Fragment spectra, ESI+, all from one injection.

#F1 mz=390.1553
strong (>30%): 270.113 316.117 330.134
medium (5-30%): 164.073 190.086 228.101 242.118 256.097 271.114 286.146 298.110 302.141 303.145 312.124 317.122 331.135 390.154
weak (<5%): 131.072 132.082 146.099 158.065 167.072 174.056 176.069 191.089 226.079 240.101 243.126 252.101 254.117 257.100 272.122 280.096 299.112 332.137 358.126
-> Likely formula C20H23NO7 ([M+H]+, ion C20H24NO7+). Retention time: 4.6 min.
Peak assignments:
m/z 390.154 C20H24NO7+ precursor
m/z 330.134 C18H20NO5+ (loss of C2H4O2)
m/z 316.117 C17H18NO5+ (loss of C3H6O2)
m/z 312.124 C18H18NO4+ (loss of C2H6O3)
m/z 270.113 C16H16NO3+
m/z 256.097 C15H14NO3+
m/z 242.118 C15H16NO2+
m/z 228.101 C14H14NO2+
m/z 190.086 C11H12NO2+
m/z 174.056 C10H8NO2+

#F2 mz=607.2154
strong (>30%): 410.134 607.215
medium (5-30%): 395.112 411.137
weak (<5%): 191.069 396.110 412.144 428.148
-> Likely formula C31H36O11 ([M+Na]+, ion C31H36NaO11+). Likely class: Furanoid lignans. Retention time: 4.9 min.
Chance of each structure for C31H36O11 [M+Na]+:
buddlenol B, COc1cc(C(O)C(CO)Oc2c(OC)cc(C3Oc4c(OC)cc(C=CCO)cc4C3CO)cc2OC)ccc1O (25%)
Hedyotol C, COc1cc(C(O)C(CO)Oc2c(OC)cc(C3OCC4C(c5ccc(O)c(OC)c5)OCC34)cc2OC)ccc1O (23%)
something else (52%)

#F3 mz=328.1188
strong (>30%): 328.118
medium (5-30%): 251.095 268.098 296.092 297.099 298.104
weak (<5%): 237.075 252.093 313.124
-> Losses from the precursor: CH4O to 296.092, C2H4O2 to 268.098. Formula: undetermined. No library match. Retention time: 5.2 min.

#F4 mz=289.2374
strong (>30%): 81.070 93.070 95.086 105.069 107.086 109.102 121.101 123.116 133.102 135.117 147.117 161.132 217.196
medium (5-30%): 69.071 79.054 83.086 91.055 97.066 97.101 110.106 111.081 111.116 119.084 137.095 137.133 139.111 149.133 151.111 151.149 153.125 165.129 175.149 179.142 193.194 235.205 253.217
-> Likely formula C16H32O4 ([M+H]+, ion C16H33O4+). Retention time: 5.3 min.
Peak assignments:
m/z 253.217 C16H29O2+ (loss of 2 H2O)
m/z 235.205 C16H27O+ (loss of 3 H2O)
m/z 217.196 C16H25+ (loss of H8O4)
m/z 193.194 C14H25+ (loss of C2H8O4)
m/z 175.149 C13H19+
m/z 151.111 C10H15O+
m/z 149.133 C11H17+
m/z 147.117 C11H15+
m/z 139.111 C9H15O+
m/z 137.133 C10H17+
m/z 137.095 C9H13O+
m/z 135.117 C10H15+
m/z 133.102 C10H13+
m/z 123.116 C9H15+
m/z 121.101 C9H13+
m/z 111.116 C8H15+
m/z 111.081 C7H11O+
m/z 109.102 C8H13+
m/z 107.086 C8H11+
m/z 105.069 C8H9+
m/z 97.101 C7H13+
m/z 95.086 C7H11+
m/z 93.070 C7H9+
m/z 91.055 C7H7+
m/z 83.086 C6H11+
m/z 81.070 C6H9+
m/z 79.054 C6H7+
m/z 69.071 C5H9+
Chance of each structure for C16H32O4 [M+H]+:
9,16-dihydroxy-palmitic acid, O=C(O)CCCCCCCC(O)CCCCCCCO (6%)
10,16-dihydroxyhexadecanoic acid, O=C(O)CCCCCCCCC(O)CCCCCCO (5%)
8,16-dihydroxyhexadecanoic acid, O=C(O)CCCCCCC(O)CCCCCCCCO (4%)
something else (85%)

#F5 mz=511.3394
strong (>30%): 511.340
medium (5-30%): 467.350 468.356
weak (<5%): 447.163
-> [M+Na]+ of C30H48O5; a weak lead is Asiatic Acid, CC1CCC2(C(=O)O)CCC3(C)C(=CCC4C5(C)CC(O)C(O)C(C)(CO)C5CCC43C)C2C1C or something close to it. A better scan would help confirm this. Retention time: 6.1 min.
Peak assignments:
m/z 511.340 C30H48NaO5+ precursor
m/z 467.350 C29H48NaO3+ (loss of CO2)
Chance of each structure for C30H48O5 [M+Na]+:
Asiatic Acid, CC1CCC2(C(=O)O)CCC3(C)C(=CCC4C5(C)CC(O)C(O)C(C)(CO)C5CCC43C)C2C1C (44%)
bayogenin, CC1(C)CCC2(C(=O)O)CCC3(C)C(=CCC4C5(C)CC(O)C(O)C(C)(CO)C5CCC43C)C2C1 (15%)
euscaphic acid, CC1CCC2(C(=O)O)CCC3(C)C(=CCC4C5(C)CC(O)C(O)C(C)(C)C5CCC43C)C2C1(C)O (9%)
uncaric acid, CC1CCC2(C(=O)O)CCC3(C)C(=CCC4C5(C)CCC(O)C(C)(C)C5C(O)CC43C)C2C1(C)O (9%)
arjunic acid, CC1(C)CCC2(C(=O)O)CCC3(C)C(=CCC4C5(C)CC(O)C(O)C(C)(C)C5CCC43C)C2C1O (3%)
something else (20%)

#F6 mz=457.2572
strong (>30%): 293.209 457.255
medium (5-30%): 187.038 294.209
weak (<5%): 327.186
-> Likely formula C25H38O6 ([M+Na]+, ion C25H38NaO6+). Retention time: 6.4 min.
Peak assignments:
m/z 457.255 C25H38NaO6+ precursor
m/z 187.038 C11H7O3+

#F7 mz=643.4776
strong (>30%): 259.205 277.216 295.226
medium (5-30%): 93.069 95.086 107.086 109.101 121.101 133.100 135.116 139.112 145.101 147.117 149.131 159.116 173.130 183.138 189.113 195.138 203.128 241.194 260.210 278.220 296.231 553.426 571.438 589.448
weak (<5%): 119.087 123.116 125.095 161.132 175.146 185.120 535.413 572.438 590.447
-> Likely formula C36H66O9 ([M+H]+, ion C36H67O9+). Retention time: 6.6 min.
Peak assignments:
m/z 589.448 C36H61O6+ (loss of 3 H2O)
m/z 571.438 C36H59O5+ (loss of H8O4)
m/z 553.426 C36H57O4+ (loss of H10O5)
m/z 295.226 C18H31O3+
m/z 277.216 C18H29O2+
m/z 259.205 C18H27O+
m/z 241.194 C18H25+
m/z 203.128 C10H19O4+
m/z 195.138 C12H19O2+
m/z 189.113 C9H17O4+
m/z 183.138 C11H19O2+
m/z 161.132 C12H17+
m/z 159.116 C12H15+
m/z 149.131 C11H17+
m/z 147.117 C11H15+
m/z 145.101 C11H13+
m/z 139.112 C9H15O+
m/z 135.116 C10H15+
m/z 125.095 C8H13O+
m/z 121.101 C9H13+
m/z 109.101 C8H13+
m/z 107.086 C8H11+
m/z 95.086 C7H11+
m/z 93.069 C7H9+

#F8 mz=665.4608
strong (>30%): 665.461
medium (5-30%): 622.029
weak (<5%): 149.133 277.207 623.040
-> Best ion formula, uncertain: C36H66NaO9+. This ion alone may not settle the call. Retention time: 6.6 min.

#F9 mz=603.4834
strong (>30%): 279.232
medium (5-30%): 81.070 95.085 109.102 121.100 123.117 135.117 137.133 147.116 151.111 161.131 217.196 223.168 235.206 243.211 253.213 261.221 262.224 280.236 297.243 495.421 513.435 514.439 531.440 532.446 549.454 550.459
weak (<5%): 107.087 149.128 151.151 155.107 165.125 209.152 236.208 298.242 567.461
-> Likely formula C34H66O8 ([M+H]+, ion C34H67O8+). Retention time: 7.1 min.
Peak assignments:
m/z 549.454 C34H61O5+ (loss of 3 H2O)
m/z 531.440 C34H59O4+ (loss of H8O4)
m/z 297.243 C18H33O3+
m/z 279.232 C18H31O2+
m/z 261.221 C18H29O+
m/z 243.211 C18H27+
m/z 235.206 C16H27O+
m/z 223.168 C14H23O2+
m/z 217.196 C16H25+
m/z 155.107 C9H15O2+
m/z 151.111 C10H15O+
m/z 147.116 C11H15+
m/z 137.133 C10H17+
m/z 135.117 C10H15+
m/z 123.117 C9H15+
m/z 121.100 C9H13+
m/z 109.102 C8H13+
m/z 95.085 C7H11+
m/z 81.070 C6H9+

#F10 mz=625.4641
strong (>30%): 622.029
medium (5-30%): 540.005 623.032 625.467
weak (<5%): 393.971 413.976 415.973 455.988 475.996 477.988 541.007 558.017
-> Best ion formula, uncertain: C34H66NaO8+. This ion alone may not settle the call. Some main peaks are unassigned, so the spectrum may be mixed. Retention time: 7.2 min.

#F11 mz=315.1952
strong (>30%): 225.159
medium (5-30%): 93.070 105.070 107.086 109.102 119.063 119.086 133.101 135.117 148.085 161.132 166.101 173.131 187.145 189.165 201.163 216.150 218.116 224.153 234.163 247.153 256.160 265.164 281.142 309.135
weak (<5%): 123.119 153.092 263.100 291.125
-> Fragments with one fitting formula: 161.132 C12H17+, 135.117 C10H15+, 133.101 C10H13+, 119.086 C9H11+, 109.102 C8H13+, 107.086 C8H11+, 105.070 C8H9+, 93.070 C7H9+. Formula: undetermined. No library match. Retention time: 7.3 min.

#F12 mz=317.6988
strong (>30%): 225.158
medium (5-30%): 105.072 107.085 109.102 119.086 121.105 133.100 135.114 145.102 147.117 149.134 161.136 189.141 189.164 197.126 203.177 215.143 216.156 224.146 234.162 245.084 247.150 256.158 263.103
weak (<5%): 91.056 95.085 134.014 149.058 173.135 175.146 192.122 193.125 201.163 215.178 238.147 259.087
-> Fragments with one fitting formula: 109.102 C8H13+, 107.085 C8H11+. Formula: undetermined. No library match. Retention time: 7.3 min.

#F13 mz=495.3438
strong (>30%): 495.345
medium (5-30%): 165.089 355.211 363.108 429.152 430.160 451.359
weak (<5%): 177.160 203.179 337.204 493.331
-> Best ion formula, uncertain: C30H48NaO4+. Retention time: 7.3 min.

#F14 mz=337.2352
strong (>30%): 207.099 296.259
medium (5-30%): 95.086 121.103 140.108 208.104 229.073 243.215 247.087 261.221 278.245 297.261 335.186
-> Fragments with one fitting formula: 95.086 C7H11+. Formula: undetermined. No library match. Retention time: 7.6 min.

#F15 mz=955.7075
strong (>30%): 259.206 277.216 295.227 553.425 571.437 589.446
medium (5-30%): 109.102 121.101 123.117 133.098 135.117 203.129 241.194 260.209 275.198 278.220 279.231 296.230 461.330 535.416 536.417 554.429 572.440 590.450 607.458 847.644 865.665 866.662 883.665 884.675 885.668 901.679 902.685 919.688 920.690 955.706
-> Losses from the precursor: 2 H2O to 919.688. Fragments with one fitting formula: 135.117 C10H15+, 123.117 C9H15+, 121.101 C9H13+. Formula: undetermined. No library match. Retention time: 7.6 min.

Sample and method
Source given for the study: food fermentation metagenome
Instrument: maXis
Preparation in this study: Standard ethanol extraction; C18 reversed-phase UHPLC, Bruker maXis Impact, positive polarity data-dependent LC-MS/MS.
Food description: black olives, pitted, extra large
Extract: ethanol
Method: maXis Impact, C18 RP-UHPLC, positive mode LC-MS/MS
Material: Olives_black
Data set: GFOP - Food - Plate4 fermented
Repository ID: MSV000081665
